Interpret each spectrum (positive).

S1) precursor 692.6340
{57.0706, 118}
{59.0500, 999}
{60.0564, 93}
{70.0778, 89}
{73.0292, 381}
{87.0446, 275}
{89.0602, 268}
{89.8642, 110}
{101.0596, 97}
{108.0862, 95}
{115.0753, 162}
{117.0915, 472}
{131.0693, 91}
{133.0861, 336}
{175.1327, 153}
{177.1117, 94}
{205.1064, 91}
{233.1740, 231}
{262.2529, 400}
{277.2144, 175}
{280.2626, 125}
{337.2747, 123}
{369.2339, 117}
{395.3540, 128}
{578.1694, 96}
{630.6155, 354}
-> Tentative composition C47H82NO2+. (p = 0.56). Retention time: 652 s. CE 20.

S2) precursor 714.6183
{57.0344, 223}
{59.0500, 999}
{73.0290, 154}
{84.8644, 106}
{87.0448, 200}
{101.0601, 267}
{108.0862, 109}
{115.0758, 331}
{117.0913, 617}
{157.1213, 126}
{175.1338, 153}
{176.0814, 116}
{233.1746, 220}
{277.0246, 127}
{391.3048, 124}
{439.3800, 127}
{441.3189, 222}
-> Tentative composition C47H81NNaO2+. Another ion of the same compound would help confirm this. (p = 0.52). Retention time: 653 s. CE 20.

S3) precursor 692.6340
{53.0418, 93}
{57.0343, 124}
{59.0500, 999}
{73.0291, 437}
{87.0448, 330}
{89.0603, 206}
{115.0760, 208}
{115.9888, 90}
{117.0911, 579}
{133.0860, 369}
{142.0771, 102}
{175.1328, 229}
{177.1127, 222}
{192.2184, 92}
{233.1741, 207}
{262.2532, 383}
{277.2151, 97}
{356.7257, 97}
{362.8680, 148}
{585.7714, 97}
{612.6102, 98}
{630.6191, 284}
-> Tentative composition C47H82NO2+. (p = 0.56). Retention time: 654 s. CE 20.

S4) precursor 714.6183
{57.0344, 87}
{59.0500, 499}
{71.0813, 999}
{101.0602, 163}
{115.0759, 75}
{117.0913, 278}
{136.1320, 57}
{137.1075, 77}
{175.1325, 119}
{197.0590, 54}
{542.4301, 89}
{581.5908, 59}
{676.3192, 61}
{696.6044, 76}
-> Tentative composition C47H81NNaO2+. Another ion of the same compound would help confirm this. (p = 0.55). Retention time: 655 s. CE 20.

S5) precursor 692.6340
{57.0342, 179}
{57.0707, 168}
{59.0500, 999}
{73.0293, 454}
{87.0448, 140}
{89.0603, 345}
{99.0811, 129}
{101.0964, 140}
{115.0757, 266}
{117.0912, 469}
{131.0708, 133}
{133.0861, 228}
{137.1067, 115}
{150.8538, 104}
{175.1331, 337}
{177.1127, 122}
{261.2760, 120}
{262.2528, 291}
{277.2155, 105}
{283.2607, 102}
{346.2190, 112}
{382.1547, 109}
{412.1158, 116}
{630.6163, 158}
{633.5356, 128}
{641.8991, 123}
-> Tentative composition C47H82NO2+. A better scan would help confirm this. (p = 0.67). Retention time: 656 s. CE 20.

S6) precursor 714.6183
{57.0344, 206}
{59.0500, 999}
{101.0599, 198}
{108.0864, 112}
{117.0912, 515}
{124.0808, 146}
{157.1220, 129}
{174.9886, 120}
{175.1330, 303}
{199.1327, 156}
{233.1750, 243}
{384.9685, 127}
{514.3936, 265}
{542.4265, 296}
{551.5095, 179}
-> Tentative composition C47H81NNaO2+. Another ion of the same compound would help confirm this. (p = 0.57). Retention time: 657 s. CE 20.

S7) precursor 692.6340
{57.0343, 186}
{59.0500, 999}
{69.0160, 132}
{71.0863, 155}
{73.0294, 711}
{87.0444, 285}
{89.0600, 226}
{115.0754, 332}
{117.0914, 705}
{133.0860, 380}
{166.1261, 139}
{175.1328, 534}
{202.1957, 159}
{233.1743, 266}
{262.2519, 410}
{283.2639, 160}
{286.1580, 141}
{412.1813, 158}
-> Tentative composition C47H82NO2+. (p = 0.56). Retention time: 658 s. CE 20.

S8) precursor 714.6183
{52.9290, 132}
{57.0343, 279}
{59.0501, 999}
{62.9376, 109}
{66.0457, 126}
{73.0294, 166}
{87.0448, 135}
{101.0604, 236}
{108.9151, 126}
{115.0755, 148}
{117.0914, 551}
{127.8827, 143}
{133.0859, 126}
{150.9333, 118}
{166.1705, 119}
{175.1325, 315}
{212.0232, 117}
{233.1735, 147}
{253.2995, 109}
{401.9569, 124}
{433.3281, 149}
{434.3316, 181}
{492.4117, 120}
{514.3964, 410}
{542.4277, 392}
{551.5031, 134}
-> Tentative composition C47H81NNaO2+. Another ion of the same compound would help confirm this. (p = 0.63). Retention time: 659 s. CE 20.

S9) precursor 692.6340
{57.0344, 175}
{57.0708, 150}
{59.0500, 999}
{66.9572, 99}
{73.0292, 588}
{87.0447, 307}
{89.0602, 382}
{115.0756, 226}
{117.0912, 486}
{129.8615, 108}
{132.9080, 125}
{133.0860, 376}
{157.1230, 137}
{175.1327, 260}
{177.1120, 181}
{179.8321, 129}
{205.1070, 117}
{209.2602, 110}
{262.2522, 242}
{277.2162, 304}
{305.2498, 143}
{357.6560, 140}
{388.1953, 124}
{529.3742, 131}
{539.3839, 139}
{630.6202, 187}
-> Tentative composition C47H82NO2+. A better scan would help confirm this. (p = 0.67). Retention time: 660 s. CE 20.

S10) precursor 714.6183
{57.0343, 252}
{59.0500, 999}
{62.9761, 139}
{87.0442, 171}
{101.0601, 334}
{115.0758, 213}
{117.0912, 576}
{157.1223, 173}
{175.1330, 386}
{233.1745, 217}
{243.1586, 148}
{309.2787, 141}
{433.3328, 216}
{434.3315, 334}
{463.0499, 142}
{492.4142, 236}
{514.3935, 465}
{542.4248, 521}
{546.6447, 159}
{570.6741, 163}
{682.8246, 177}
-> Tentative composition C47H81NNaO2+. Another ion of the same compound would help confirm this. (p = 0.64). Retention time: 661 s. CE 20.

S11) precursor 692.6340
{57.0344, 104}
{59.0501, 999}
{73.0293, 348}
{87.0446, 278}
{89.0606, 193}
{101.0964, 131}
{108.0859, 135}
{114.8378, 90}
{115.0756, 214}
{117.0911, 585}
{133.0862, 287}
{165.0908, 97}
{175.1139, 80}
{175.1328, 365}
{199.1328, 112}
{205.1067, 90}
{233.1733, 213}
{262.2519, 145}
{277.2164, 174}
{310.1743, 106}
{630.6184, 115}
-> Tentative composition C47H82NO2+. (p = 0.56). Retention time: 662 s. CE 20.
Chance of each structure for C47H78O2 [M+NH4]+: CCCCCC=CCC=CCC=CCCCCC(=O)OC1CCC2(C)C(=CCC3C2CCC2(C)C(C(C)CCC(CC)C(C)C)CCC32)C1 (0.06) | CCCCCC=CCC=CCC=CCC=CCCCC(=O)OC1CCC2(C)C(CCC3C2CCC2(C)C(C(C)CCCC(C)C)CCC32)C1 (0.05) | not listed (0.89)

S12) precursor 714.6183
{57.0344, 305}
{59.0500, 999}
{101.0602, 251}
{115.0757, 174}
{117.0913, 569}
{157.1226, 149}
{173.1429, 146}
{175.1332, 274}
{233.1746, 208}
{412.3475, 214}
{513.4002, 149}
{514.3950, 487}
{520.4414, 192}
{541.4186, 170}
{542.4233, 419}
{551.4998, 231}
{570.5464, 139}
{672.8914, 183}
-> Tentative composition C47H81NNaO2+. Another ion of the same compound would help confirm this. (p = 0.62). Retention time: 663 s. CE 20.

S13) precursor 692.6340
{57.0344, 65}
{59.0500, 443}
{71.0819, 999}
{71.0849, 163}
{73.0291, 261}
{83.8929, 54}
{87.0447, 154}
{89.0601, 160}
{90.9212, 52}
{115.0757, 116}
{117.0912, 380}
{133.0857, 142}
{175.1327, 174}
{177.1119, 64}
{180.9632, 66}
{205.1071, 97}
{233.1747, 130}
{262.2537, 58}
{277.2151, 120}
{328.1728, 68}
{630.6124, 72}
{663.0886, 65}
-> Tentative composition C47H82NO2+. (p = 0.60). Retention time: 663 s. CE 20.
Chance of each structure for C47H78O2 [M+NH4]+: CCC=CCC=CCC=CCCCCCCCCC(=O)OC1CCC2(C)C(=CCC3C2CCC2(C)C(C(C)CCC(C)C(C)C)CCC32)C1 (0.04) | CCCCCC=CCC=CCC=CCCCCC(=O)OC1CCC2(C)C(=CCC3C2CCC2(C)C(C(C)CCC(CC)C(C)C)CCC32)C1 (0.03) | not listed (0.93)

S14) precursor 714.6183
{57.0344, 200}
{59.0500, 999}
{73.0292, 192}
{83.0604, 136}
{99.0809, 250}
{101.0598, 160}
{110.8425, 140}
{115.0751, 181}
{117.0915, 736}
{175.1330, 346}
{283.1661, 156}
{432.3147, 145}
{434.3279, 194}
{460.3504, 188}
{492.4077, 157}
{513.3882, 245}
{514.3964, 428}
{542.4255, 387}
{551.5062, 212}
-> Tentative composition C47H81NNaO2+. Another ion of the same compound would help confirm this. (p = 0.60). Retention time: 664 s. CE 20.

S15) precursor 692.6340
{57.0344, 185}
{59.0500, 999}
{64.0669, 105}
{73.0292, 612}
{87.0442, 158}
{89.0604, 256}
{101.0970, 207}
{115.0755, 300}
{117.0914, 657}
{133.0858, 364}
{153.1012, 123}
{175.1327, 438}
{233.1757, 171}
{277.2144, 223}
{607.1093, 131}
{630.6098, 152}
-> Tentative composition C47H82NO2+. (p = 0.56). Retention time: 665 s. CE 20.
Chance of each structure for C47H78O2 [M+NH4]+: CCCCCC=CCC=CCC=CCCCCC(=O)OC1CCC2(C)C(=CCC3C2CCC2(C)C(C(C)CCC(CC)C(C)C)CCC32)C1 (0.06) | CCCCCC=CCC=CCC=CCC=CCCCC(=O)OC1CCC2(C)C(CCC3C2CCC2(C)C(C(C)CCCC(C)C)CCC32)C1 (0.05) | not listed (0.89)

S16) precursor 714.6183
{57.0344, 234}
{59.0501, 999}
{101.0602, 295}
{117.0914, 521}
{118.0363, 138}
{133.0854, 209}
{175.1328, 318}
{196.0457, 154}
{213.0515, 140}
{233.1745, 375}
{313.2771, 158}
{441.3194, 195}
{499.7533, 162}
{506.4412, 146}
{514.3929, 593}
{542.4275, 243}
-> Tentative composition C47H81NNaO2+. Another ion of the same compound would help confirm this. (p = 0.53). Retention time: 666 s. CE 20.

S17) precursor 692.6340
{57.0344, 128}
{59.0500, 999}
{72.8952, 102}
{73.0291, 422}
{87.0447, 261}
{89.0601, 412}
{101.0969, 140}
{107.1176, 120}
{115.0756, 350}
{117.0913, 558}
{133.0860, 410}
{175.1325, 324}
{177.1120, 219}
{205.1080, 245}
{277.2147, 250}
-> Tentative composition C47H82NO2+. (p = 0.56). Retention time: 667 s. CE 20.

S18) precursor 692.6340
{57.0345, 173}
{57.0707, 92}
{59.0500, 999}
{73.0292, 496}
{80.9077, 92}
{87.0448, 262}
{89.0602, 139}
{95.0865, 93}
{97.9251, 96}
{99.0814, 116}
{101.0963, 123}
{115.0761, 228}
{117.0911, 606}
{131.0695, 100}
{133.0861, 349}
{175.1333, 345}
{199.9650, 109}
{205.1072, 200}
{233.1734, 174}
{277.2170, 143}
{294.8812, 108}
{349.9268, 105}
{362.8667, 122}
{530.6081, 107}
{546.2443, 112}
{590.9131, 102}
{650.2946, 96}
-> Fragment formulas: 117.0911 C6H13O2+, 59.0500 C3H7O+. Tentative composition C47H82NO2+. (p = 0.56). Retention time: 669 s. CE 20.
Chance of each structure for C47H78O2 [M+NH4]+: CCCCCC=CCC=CCC=CCCCCC(=O)OC1CCC2(C)C(=CCC3C2CCC2(C)C(C(C)CCC(CC)C(C)C)CCC32)C1 (0.06) | CCCCCC=CCC=CCC=CCC=CCCCC(=O)OC1CCC2(C)C(CCC3C2CCC2(C)C(C(C)CCCC(C)C)CCC32)C1 (0.05) | not listed (0.89)

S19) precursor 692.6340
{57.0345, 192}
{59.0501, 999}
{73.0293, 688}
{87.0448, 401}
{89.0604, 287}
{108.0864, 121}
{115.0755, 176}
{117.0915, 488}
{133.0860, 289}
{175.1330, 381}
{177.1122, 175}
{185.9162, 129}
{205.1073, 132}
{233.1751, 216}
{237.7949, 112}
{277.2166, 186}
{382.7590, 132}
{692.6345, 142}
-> Assigned ions: 73.0293 C3H5O2+, 59.0501 C3H7O+. Tentative composition C47H82NO2+. (p = 0.56). Retention time: 671 s. CE 20.

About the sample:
Organism or sample type: Homo sapiens
Mass spectrometer: Thermo Q Exactive Plus Orbitrap
Sample: clinical group: obese; material: adipose tissue; depot location: Visceral
Dataset: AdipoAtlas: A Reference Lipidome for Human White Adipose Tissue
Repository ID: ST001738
